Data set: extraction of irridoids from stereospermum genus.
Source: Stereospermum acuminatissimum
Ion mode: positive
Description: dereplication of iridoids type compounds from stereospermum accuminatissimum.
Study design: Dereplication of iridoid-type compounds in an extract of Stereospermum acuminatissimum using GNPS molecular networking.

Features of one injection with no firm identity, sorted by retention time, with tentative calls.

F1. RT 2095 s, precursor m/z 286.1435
m/z 115.0539=100[C9H7+] 201.0549=91[C12H9O3+] 286.1441=83[C17H20NO3+ (precursor)] 135.0440=52[C8H7O2+] 143.0504=25 95.0866=15 202.0609=13 116.0593=12 114.0624=12 243.0686=12 152.1063=12[C9H14NO+] 69.0712=12 81.0708=11[C6H9+] 131.9730=11
Result: [M+H]+ of C17H19NO3; best candidate, uncertain: Piperine, O=C(C=CC=Cc1ccc2c(c1)OCO2)N1CCCCC1. Likely class: Benzodioxoles. Estimated probability 0.56.
Candidates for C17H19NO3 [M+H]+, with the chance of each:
Piperine, O=C(C=CC=Cc1ccc2c(c1)OCO2)N1CCCCC1 (56%)
not listed (44%)

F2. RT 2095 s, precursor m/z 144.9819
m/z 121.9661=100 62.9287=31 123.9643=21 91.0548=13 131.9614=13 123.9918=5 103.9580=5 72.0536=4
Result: Reads as inorganic or metal-containing ion. Estimated probability 0.80.

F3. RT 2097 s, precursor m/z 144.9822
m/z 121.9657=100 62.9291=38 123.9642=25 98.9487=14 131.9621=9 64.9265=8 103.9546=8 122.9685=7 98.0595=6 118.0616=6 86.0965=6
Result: Reads as inorganic or metal-containing ion. Estimated probability 0.80.

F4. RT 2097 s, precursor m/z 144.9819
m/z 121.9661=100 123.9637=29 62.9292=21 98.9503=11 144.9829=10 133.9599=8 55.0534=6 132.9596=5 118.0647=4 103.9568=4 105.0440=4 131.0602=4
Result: Reads as inorganic or metal-containing ion. Estimated probability 0.80.

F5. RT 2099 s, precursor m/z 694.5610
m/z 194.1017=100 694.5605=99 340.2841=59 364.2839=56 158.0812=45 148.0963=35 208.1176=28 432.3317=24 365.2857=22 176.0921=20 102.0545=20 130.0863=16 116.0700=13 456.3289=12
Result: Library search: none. Tentative formulas, best first: C41H76NO7+ (score 0.35, explains 71%). Low-mass fragments fit 158.0812 C7H12NO3+, 148.0963 C6H14NO3+, 130.0863 C6H12NO2+, 102.0545 C4H8NO2+.

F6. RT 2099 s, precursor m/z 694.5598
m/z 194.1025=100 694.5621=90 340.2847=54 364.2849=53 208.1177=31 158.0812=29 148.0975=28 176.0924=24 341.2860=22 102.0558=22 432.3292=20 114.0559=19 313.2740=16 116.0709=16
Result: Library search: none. Tentative formulas, best first: C41H76NO7+ (score 0.52, explains 64%). The first would be C41H75NO7 as [M+H]+. Assuming C41H76NO7+: peaks explained: 364.2849 C22H38NO3+, 340.2847 C20H38NO3+, 313.2740 C19H37O3+, 208.1177 C8H18NO5+, 194.1025 C7H16NO5+, 176.0924 C7H14NO4+, 158.0812 C7H12NO3+, 148.0975 C6H14NO3+, 116.0709 C5H10NO2+, 114.0559 C5H8NO2+, 102.0558 C4H8NO2+.

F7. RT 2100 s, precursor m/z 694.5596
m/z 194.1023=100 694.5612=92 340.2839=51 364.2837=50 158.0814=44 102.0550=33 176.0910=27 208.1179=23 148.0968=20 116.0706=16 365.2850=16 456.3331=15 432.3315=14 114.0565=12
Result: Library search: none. Tentative formulas, best first: C41H76NO7+ (score 0.84, explains 80%). The first would be C41H75NO7 as [M+H]+. Assuming C41H76NO7+: peaks explained: 456.3331 C25H46NO6+, 432.3315 C23H46NO6+, 364.2837 C22H38NO3+, 340.2839 C20H38NO3+, 208.1179 C8H18NO5+, 194.1023 C7H16NO5+, 176.0910 C7H14NO4+, 158.0814 C7H12NO3+, 148.0968 C6H14NO3+, 116.0706 C5H10NO2+, 102.0550 C4H8NO2+.

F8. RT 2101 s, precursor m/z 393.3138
m/z 393.3151=100[C28H41O+ (precursor)] 268.1818=33[C19H24O+•] 253.1585=16[C18H21O+] 209.1324=8[C16H17+] 269.1864=7 69.0701=5[C5H9+] 197.1322=4[C15H17+] 183.1168=4[C14H15+] 157.1011=4[C12H13+] 224.1564=3[C17H20+•] 170.1090=3 155.0855=3[C12H11+] 171.1166=3[C13H15+] 199.1114=3[C14H15O+]
Result: Best ion formula, uncertain: C28H41O+. A better scan would help confirm this. Estimated probability 0.86.
Candidates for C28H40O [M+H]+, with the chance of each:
Ergosta-4,6,8(14),22-tetraen-3-one, CC(C)C(C)C=CC(C)C1CCC2=C3C=CC4=CC(=O)CCC4(C)C3CCC21C (33%)
not listed (67%)

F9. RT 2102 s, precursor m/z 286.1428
m/z 115.0543=100[C9H7+] 201.0549=66[C12H9O3+] 286.1444=62[C17H20NO3+ (precursor)] 135.0444=48[C8H7O2+] 284.2982=14 113.0592=14[C6H9O2+] 202.0575=14 143.0496=13[C10H7O+] 203.0604=13 180.0808=11[C13H10N+] 94.0632=11 171.0447=10[C11H7O2+] 209.1926=9 143.0642=9
Result: Tentatively Piperine, O=C(C=CC=Cc1ccc2c(c1)OCO2)N1CCCCC1 or a related isomer (C17H19NO3, [M+H]+). Likely class: Benzodioxoles. Estimated probability 0.65.
Candidates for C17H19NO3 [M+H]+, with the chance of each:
Piperine, O=C(C=CC=Cc1ccc2c(c1)OCO2)N1CCCCC1 (32%)
not listed (68%)

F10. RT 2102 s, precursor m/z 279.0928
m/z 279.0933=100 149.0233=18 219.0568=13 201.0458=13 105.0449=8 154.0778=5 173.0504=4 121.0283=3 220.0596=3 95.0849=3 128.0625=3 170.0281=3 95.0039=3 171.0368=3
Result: Best ion formula, uncertain: C18H16OP+.

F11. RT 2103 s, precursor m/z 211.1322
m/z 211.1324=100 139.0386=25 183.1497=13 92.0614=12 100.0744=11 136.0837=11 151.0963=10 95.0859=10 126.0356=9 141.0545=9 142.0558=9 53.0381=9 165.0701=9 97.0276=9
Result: Best ion formula, uncertain: C12H19O3+.

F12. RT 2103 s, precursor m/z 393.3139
m/z 393.3153=100[C28H41O+ (precursor)] 268.1821=32[C19H24O+•] 253.1582=13[C18H21O+] 269.1870=8 209.1323=6[C16H17+] 69.0697=5[C5H9+] 183.1168=4[C14H15+] 155.0853=4[C12H11+] 267.1744=4[C19H23O+] 224.1557=3[C17H20+•] 197.1325=3[C15H17+] 199.1116=3[C14H15O+] 157.1013=3[C12H13+] 170.1084=3
Result: [M+H]+ of C28H40O; best candidate, uncertain: Ergosta-4,6,8(14),22-tetraen-3-one, CC(C)C(C)C=CC(C)C1CCC2=C3C=CC4=CC(=O)CCC4(C)C3CCC21C. A better scan would help confirm this. Estimated probability 0.61.
Candidates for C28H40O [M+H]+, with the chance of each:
Ergosta-4,6,8(14),22-tetraen-3-one, CC(C)C(C)C=CC(C)C1CCC2=C3C=CC4=CC(=O)CCC4(C)C3CCC21C (61%)
not listed (39%)

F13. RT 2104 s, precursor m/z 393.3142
m/z 393.3145=100[C28H41O+ (precursor)] 268.1820=27[C19H24O+•] 253.1583=10[C18H21O+] 269.1868=6 209.1326=4[C16H17+] 69.0698=4[C5H9+] 267.1743=3[C19H23O+] 197.1324=3[C15H17+] 183.1167=3[C14H15+] 155.0851=3[C12H11+] 109.1013=3[C8H13+] 157.1014=2[C12H13+] 224.1559=2 170.1085=2
Result: [M+H]+ of C28H40O; best candidate, uncertain: Ergosta-4,6,8(14),22-tetraen-3-one, CC(C)C(C)C=CC(C)C1CCC2=C3C=CC4=CC(=O)CCC4(C)C3CCC21C. A better scan would help confirm this. Estimated probability 0.61.
Candidates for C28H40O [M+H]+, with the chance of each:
Ergosta-4,6,8(14),22-tetraen-3-one, CC(C)C(C)C=CC(C)C1CCC2=C3C=CC4=CC(=O)CCC4(C)C3CCC21C (61%)
not listed (39%)

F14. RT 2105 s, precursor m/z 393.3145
m/z 393.3152=100[C28H41O+ (precursor)] 268.1823=29[C19H24O+•] 253.1586=11[C18H21O+] 269.1868=6 69.0698=5[C5H9+] 209.1327=5[C16H17+] 197.1324=3[C15H17+] 267.1740=3[C19H23O+] 254.1617=3 183.1170=3[C14H15+] 224.1556=3 199.1120=3[C14H15O+] 155.0858=2[C12H11+] 181.1015=2[C14H13+]
Result: Ion C28H41O+, likely [M+H]+ of C28H40O; structure open. Estimated probability 0.76.
Candidates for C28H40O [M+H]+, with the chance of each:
Ergosta-4,6,8(14),22-tetraen-3-one, CC(C)C(C)C=CC(C)C1CCC2=C3C=CC4=CC(=O)CCC4(C)C3CCC21C (38%)
not listed (62%)

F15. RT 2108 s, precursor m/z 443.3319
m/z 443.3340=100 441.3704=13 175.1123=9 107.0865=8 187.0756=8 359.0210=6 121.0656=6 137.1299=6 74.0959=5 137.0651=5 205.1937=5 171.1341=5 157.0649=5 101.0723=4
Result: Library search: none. Formula: undetermined. Low-mass fragments fit 74.0959 C4H12N+.

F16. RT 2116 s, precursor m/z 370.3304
m/z 308.2946=100[C20H38NO+] 106.0863=34[C4H12NO2+] 309.2979=21 370.3313=10[C22H44NO3+ (precursor)] 255.1028=4
Result: Tentatively the lipid FA 18:1 amide of 2-(2-aminoethoxy)ethanol (C22H43NO3, [M+H]+). Estimated probability 0.54.

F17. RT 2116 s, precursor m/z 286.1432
m/z 115.0538=100[C9H7+] 201.0548=75[C12H9O3+ (piece *C(=O)C=CC=Cc1ccc2c(c1)OCO2)] 286.1448=51[C17H20NO3+ (precursor)] 135.0433=45[C8H7O2+] 202.0574=26 171.0442=17[C11H7O2+] 112.0754=17[C6H10NO+ (piece *C(=O)N1CCCCC1)] 143.0490=15[C10H7O+] 173.0591=12[C11H9O2+ (piece *C=CC=Cc1ccc2c(c1)OCO2)] 159.0444=10[C10H7O2+] 113.0591=10[C6H9O2+] 208.0747=10 136.0446=9 161.0595=9[C10H9O2+]
Result: [M+H]+ of C17H19NO3, probably Piperine, O=C(C=CC=Cc1ccc2c(c1)OCO2)N1CCCCC1. Likely class: Benzodioxoles. Estimated probability 0.87.
Candidates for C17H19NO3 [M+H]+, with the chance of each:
Piperine, O=C(C=CC=Cc1ccc2c(c1)OCO2)N1CCCCC1 (87%)
not listed (13%)

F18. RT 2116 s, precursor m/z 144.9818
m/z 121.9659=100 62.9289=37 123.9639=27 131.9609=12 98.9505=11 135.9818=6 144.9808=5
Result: Reads as inorganic or metal-containing ion. Estimated probability 0.80.

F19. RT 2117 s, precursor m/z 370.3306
m/z 308.2953=100[C20H38NO+] 106.0864=46[C4H12NO2+] 309.2980=22 370.3303=14[C22H44NO3+ (precursor)] 163.0368=4
Result: Tentatively the lipid FA 18:1 amide of 2-(2-aminoethoxy)ethanol (C22H43NO3, [M+H]+). Estimated probability 0.54.

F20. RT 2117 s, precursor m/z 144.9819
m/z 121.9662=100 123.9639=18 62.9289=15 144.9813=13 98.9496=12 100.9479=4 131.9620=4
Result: Reads as inorganic or metal-containing ion. Estimated probability 0.80.

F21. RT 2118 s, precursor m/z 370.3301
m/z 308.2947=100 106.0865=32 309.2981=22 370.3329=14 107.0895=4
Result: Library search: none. Tentative formulas, best first: C22H44NO3+ (score 0.96, explains 41%). The first would be C22H43NO3 as [M+H]+. Assuming C22H44NO3+: peaks explained: 308.2947 C20H38NO+, 106.0865 C4H12NO2+.

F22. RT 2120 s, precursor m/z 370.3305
m/z 308.2939=100[C20H38NO+] 106.0863=35[C4H12NO2+] 309.2975=17 370.3313=9[C22H44NO3+ (precursor)] 98.0604=4[C5H8NO+]
Result: Tentatively the lipid FA 18:1 amide of 2-(2-aminoethoxy)ethanol (C22H43NO3, [M+H]+). Estimated probability 0.57.

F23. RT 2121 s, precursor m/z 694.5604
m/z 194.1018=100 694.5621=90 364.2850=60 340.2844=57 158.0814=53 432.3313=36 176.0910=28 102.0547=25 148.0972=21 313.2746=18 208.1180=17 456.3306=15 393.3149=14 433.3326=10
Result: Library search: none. Tentative formulas, best first: C41H76NO7+ (score 0.64, explains 81%). The first would be C41H75NO7 as [M+H]+. Assuming C41H76NO7+: assigned ions: 456.3306 C25H46NO6+, 432.3313 C23H46NO6+, 364.2850 C22H38NO3+, 340.2844 C20H38NO3+, 313.2746 C19H37O3+, 208.1180 C8H18NO5+, 194.1018 C7H16NO5+, 176.0910 C7H14NO4+, 158.0814 C7H12NO3+, 148.0972 C6H14NO3+, 102.0547 C4H8NO2+.

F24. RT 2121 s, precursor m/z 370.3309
m/z 308.2945=100[C20H38NO+] 106.0860=32[C4H12NO2+] 309.2976=17 370.3314=14[C22H44NO3+ (precursor)] 98.0597=5[C5H8NO+]
Result: Tentatively the lipid FA 18:1 amide of 2-(2-aminoethoxy)ethanol (C22H43NO3, [M+H]+). Estimated probability 0.57.

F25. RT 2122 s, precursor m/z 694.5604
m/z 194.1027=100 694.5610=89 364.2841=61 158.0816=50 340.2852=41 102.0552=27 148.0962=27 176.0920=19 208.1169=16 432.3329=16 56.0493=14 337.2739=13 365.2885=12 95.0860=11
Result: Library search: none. Tentative formulas, best first: C41H76NO7+ (score 0.82, explains 69%). The first would be C41H75NO7 as [M+H]+. Assuming C41H76NO7+: fragments: 432.3329 C23H46NO6+, 364.2841 C22H38NO3+, 340.2852 C20H38NO3+, 337.2739 C21H37O3+, 194.1027 C7H16NO5+, 176.0920 C7H14NO4+, 158.0816 C7H12NO3+, 148.0962 C6H14NO3+, 102.0552 C4H8NO2+, 95.0860 C7H11+, 56.0493 C3H6N+.

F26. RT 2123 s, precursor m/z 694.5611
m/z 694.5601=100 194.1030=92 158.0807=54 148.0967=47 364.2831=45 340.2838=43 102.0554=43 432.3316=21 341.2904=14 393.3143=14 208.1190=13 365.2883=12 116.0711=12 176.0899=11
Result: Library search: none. Formula: undetermined. Low-mass fragments fit 148.0967 C6H14NO3+, 116.0711 C5H10NO2+, 102.0554 C4H8NO2+.

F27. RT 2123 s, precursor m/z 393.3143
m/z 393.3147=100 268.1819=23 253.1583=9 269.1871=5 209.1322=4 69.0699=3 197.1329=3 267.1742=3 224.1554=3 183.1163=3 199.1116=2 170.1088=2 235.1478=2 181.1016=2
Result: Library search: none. Tentative formulas, best first: C28H41O+ (score 0.81, explains 87%). Assuming C28H41O+: assigned ions: 267.1742 C19H23O+, 253.1583 C18H21O+, 235.1478 C18H19+, 209.1322 C16H17+, 199.1116 C14H15O+, 197.1329 C15H17+, 183.1163 C14H15+, 181.1016 C14H13+, 69.0699 C5H9+.

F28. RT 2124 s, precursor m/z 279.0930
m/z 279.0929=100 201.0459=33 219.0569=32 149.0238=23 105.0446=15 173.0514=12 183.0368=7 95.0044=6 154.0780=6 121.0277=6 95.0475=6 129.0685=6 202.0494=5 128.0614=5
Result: C18H15OP, seen as [M+H]+; assigned to Triphenylphosphine oxide, O=P(c1ccccc1)(c1ccccc1)c1ccccc1.

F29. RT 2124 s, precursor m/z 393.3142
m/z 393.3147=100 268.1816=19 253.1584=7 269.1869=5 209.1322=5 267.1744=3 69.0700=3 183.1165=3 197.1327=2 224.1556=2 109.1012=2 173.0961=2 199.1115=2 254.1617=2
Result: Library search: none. Tentative formulas, best first: C28H41O+ (score 0.80, explains 86%). Assuming C28H41O+: fragment formulas: 267.1744 C19H23O+, 253.1584 C18H21O+, 209.1322 C16H17+, 199.1115 C14H15O+, 197.1327 C15H17+, 183.1165 C14H15+, 173.0961 C12H13O+, 109.1012 C8H13+, 69.0700 C5H9+.
